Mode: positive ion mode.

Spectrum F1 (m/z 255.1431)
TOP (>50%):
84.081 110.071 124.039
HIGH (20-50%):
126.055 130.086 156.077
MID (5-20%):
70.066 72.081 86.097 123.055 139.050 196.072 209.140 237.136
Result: By mass alone: 86.097 C5H12N+, 84.081 C5H10N+, 72.081 C4H10N+, 70.066 C4H8N+. Commonly read as 84.081 (lysine or pipecolate immonium), though other structures fit. No formula scored well. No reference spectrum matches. Retention 0.3 min.

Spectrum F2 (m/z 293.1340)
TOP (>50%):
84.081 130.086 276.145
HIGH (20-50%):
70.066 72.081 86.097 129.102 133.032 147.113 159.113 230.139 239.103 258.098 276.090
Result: Losses from the precursor: H2O + NH3 to 258.098, 3 H2O to 239.103. By mass alone: 147.113 C6H15N2O2+, 86.097 C5H12N+, 84.081 C5H10N+, 72.081 C4H10N+, 70.066 C4H8N+. Commonly read as 86.097 (leucine or isoleucine immonium), 84.081 (lysine or pipecolate immonium), 70.066 (proline immonium), though other structures fit. No formula scored well. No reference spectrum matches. Retention 0.3 min.

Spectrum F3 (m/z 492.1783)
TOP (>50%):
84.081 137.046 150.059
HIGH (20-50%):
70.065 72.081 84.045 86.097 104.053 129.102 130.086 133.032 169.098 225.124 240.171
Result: By mass alone: 86.097 C5H12N+, 84.081 C5H10N+, 84.045 C4H6NO+, 72.081 C4H10N+, 70.065 C4H8N+. Commonly read as 86.097 (leucine or isoleucine immonium), 84.081 (lysine or pipecolate immonium), 84.045 (glutamate or glutamine fragment), though other structures fit. No formula scored well. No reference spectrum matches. Retention 0.3 min.

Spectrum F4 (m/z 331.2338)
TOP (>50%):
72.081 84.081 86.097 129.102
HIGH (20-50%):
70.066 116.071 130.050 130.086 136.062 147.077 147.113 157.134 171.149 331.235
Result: Tentatively isoleucylalanyllysine, CCC(C)C(N)C(=O)NC(C)C(=O)NC(CCCCN)C(=O)O or a related isomer (C15H30N4O4, [M+H]+). Estimated probability 0.51. Retention 0.4 min.
Annotated peaks: 331.235: C15H31N4O4+ (precursor); 171.149: C9H19N2O+ (loss of C6H12N2O3); 157.134: C8H17N2O+ (loss of C7H14N2O3); 147.113: C6H15N2O2+ (loss of C9H16N2O2); 147.077: C5H11N2O3+ (loss of C10H20N2O); 130.086: C6H12NO2+; 130.050: C5H8NO3+; 116.071: C5H10NO2+; 86.097: C5H12N+; 84.081: C5H10N+; 72.081: C4H10N+; 70.066: C4H8N+
Ranked candidates for C15H30N4O4 [M+H]+: isoleucylalanyllysine, CCC(C)C(N)C(=O)NC(C)C(=O)NC(CCCCN)C(=O)O: 0.17; something else: 0.83

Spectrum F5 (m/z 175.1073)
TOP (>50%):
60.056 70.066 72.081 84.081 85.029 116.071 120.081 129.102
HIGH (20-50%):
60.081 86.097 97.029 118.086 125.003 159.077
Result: C7H15N2O3+; most likely C7H14N2O3 as [M+H]+. No structure assigned. Likely class: Carboxylic acids and derivatives. Estimated probability 0.82. Retention 0.5 min.
Annotated peaks: 159.077: C6H11N2O3+ (loss of CH4); 118.086: C5H12NO2+ (loss of C2H3NO); 116.071: C5H10NO2+ (loss of C2H5NO); 97.029: C5H5O2+ (loss of C2H10N2O); 86.097: C5H12N+ (loss of C2H3NO3); 85.029: C4H5O2+ (loss of C3H10N2O); 84.081: C5H10N+ (loss of C2H5NO3); 72.081: C4H10N+ (loss of C3H5NO3); 70.066: C4H8N+ (loss of C3H7NO3); 60.081: C3H10N+ (loss of C4H5NO3)
Ranked candidates for C7H14N2O3 [M+H]+: Gly-Val, CC(C)C(NC(=O)CN)C(=O)O: 0.18; N-Alpha-Acetyl-Ornithine, CC(=O)NC(CCCN)C(=O)O: 0.04; something else: 0.78

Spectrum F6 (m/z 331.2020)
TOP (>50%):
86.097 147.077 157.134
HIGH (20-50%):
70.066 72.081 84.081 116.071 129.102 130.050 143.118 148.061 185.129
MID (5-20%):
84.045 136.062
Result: By mass alone: 147.077 C5H11N2O3+, 130.050 C5H8NO3+, 116.071 C5H10NO2+, 86.097 C5H12N+, 84.081 C5H10N+, 84.045 C4H6NO+, 72.081 C4H10N+, 70.066 C4H8N+. Commonly read as 86.097 (leucine or isoleucine immonium), 84.081 (lysine or pipecolate immonium), 84.045 (glutamate or glutamine fragment), though other structures fit. Ranked ion formulas (unconfirmed): C19H27N2O3+, score 0.44. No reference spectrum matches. Retention 0.5 min.

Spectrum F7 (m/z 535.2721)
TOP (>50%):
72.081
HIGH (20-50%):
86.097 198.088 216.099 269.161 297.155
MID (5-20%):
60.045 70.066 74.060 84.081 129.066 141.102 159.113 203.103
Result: C21H39N6O10+; most likely C21H38N6O10 as [M+H]+. No structure assigned. Estimated probability 0.78. Retention 0.5 min.
Annotated peaks: 216.099: C8H14N3O4+; 203.103: C8H15N2O4+; 198.088: C8H12N3O3+; 159.113: C7H15N2O2+; 141.102: C7H13N2O+; 129.066: C5H9N2O2+; 86.097: C5H12N+; 84.081: C5H10N+; 74.060: C3H8NO+; 72.081: C4H10N+; 70.066: C4H8N+; 60.045: C2H6NO+
Ranked candidates for C21H38N6O10 [M+H]+: CC(C)C(N)C(=O)NC(C(=O)NC(CC(N)=O)C(=O)NC(C(=O)NC(C(=O)O)C(C)O)C(C)O)C(C)O: 0.12; CC(N)C(=O)NCC(=O)NC(CO)C(=O)NC(C(=O)NC(C(=O)NC(C(=O)O)C(C)O)C(C)O)C(C)C (in silico): 0.04; something else: 0.84

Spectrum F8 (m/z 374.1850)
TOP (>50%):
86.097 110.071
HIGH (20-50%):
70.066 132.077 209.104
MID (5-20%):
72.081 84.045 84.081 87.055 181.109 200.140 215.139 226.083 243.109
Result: By mass alone: 87.055 C3H7N2O+, 86.097 C5H12N+, 84.081 C5H10N+, 84.045 C4H6NO+, 72.081 C4H10N+, 70.066 C4H8N+. Commonly read as 86.097 (leucine or isoleucine immonium), 84.081 (lysine or pipecolate immonium), 70.066 (proline immonium), though other structures fit. No formula scored well. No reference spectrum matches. Retention 0.6 min.

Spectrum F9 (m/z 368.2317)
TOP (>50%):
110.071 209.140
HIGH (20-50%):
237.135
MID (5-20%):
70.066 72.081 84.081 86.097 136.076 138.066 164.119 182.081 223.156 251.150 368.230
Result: C17H30N5O4+; most likely C17H29N5O4 as [M+H]+. No structure assigned. Estimated probability 0.99. Retention 0.6 min.
Annotated peaks: 368.230: C17H30N5O4+ (precursor); 251.150: C12H19N4O2+ (loss of C5H11NO2); 237.135: C11H17N4O2+ (loss of C6H13NO2); 223.156: C11H19N4O+ (loss of C6H11NO3); 209.140: C10H17N4O+ (loss of C7H13NO3); 182.081: C9H12NO3+ (loss of C8H18N4O); 164.119: C9H14N3+; 138.066: C6H8N3O+; 136.076: C8H10NO+; 110.071: C5H8N3+; 86.097: C5H12N+; 84.081: C5H10N+; 72.081: C4H10N+; 70.066: C4H8N+
Ranked candidates for C17H29N5O4 [M+H]+: CCC(C)C(NC(=O)C(NC(=O)C(N)Cc1cnc[nH]1)C(C)C)C(=O)O: 0.17; CC(C)CC(NC(=O)C(NC(=O)C(N)Cc1cnc[nH]1)C(C)C)C(=O)O: 0.06; something else: 0.77

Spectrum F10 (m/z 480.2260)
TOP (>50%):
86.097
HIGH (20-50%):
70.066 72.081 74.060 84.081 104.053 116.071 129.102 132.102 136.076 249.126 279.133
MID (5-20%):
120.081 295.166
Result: By mass alone: 116.071 C5H10NO2+, 86.097 C5H12N+, 84.081 C5H10N+, 74.060 C3H8NO+, 72.081 C4H10N+, 70.066 C4H8N+. Commonly read as 86.097 (leucine or isoleucine immonium), 84.081 (lysine or pipecolate immonium), 70.066 (proline immonium), though other structures fit. No formula scored well. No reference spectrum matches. Retention 0.7 min.

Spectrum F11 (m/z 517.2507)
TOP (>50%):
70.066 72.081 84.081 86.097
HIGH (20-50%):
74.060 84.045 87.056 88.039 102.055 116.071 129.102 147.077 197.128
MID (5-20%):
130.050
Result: By mass alone: 147.077 C5H11N2O3+, 130.050 C5H8NO3+, 116.071 C5H10NO2+, 102.055 C4H8NO2+, 88.039 C3H6NO2+, 87.056 C3H7N2O+, 86.097 C5H12N+, 84.081 C5H10N+, 84.045 C4H6NO+, 74.060 C3H8NO+, 72.081 C4H10N+, 70.066 C4H8N+. Commonly read as 86.097 (leucine or isoleucine immonium), 84.081 (lysine or pipecolate immonium), 84.045 (glutamate or glutamine fragment), though other structures fit. No formula scored well. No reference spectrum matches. Retention 0.7 min.

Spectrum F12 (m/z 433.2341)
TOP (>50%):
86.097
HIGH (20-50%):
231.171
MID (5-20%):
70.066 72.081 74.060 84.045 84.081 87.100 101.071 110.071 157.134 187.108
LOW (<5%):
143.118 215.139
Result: By mass alone: 101.071 C4H9N2O+, 86.097 C5H12N+, 84.081 C5H10N+, 84.045 C4H6NO+, 74.060 C3H8NO+, 72.081 C4H10N+, 70.066 C4H8N+. Commonly read as 86.097 (leucine or isoleucine immonium), 70.066 (proline immonium), though other structures fit. Ranked ion formulas (unconfirmed): C23H33N2O6+, score 0.30. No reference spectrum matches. Retention 0.7 min.

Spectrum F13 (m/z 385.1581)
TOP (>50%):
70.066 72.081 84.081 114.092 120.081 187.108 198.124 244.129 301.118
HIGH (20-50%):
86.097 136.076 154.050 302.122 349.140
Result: By mass alone: 86.097 C5H12N+, 84.081 C5H10N+, 72.081 C4H10N+, 70.066 C4H8N+. Commonly read as 86.097 (leucine or isoleucine immonium), 84.081 (lysine or pipecolate immonium), 70.066 (proline immonium), though other structures fit. No formula scored well. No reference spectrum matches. Retention 0.7 min.

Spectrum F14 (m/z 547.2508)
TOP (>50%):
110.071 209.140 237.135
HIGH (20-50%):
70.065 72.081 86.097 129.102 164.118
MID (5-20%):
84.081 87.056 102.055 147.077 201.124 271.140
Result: C25H35N6O8+; most likely C25H34N6O8 as [M+H]+. No structure assigned. Estimated probability 0.86. Retention 0.8 min.
Annotated peaks: 237.135: C11H17N4O2+; 209.140: C10H17N4O+; 201.124: C9H17N2O3+; 164.118: C9H14N3+; 147.077: C5H11N2O3+; 110.071: C5H8N3+; 102.055: C4H8NO2+; 87.056: C3H7N2O+; 86.097: C5H12N+; 84.081: C5H10N+; 72.081: C4H10N+; 70.065: C4H8N+
Ranked candidates for C25H34N6O8 [M+H]+: CC(C)C(NC(=O)C(N)Cc1cnc[nH]1)C(=O)NC(CCC(=O)O)C(=O)NC(Cc1ccc(O)cc1)C(=O)O (in silico): 0.15; CC(C)C(NC(=O)C(N)Cc1cnc[nH]1)C(=O)NC(Cc1ccc(O)cc1)C(=O)NC(CCC(=O)O)C(=O)O (in silico): 0.03; something else: 0.82

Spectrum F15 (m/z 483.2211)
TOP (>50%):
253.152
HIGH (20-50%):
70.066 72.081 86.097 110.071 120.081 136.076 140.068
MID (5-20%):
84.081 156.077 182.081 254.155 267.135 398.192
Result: By mass alone: 136.076 C8H10NO+, 86.097 C5H12N+, 84.081 C5H10N+, 72.081 C4H10N+, 70.066 C4H8N+. Commonly read as 136.076 (tyrosine immonium), 86.097 (leucine or isoleucine immonium), 84.081 (lysine or pipecolate immonium), though other structures fit. No formula scored well. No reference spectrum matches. Retention 0.8 min.

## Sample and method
Organism: Mus musculus
Acquired on: Q Exactive
Method: C18 UHPLC, Q Exactive, positive mode
Strain: C57BL/6N
Material: feces
Project: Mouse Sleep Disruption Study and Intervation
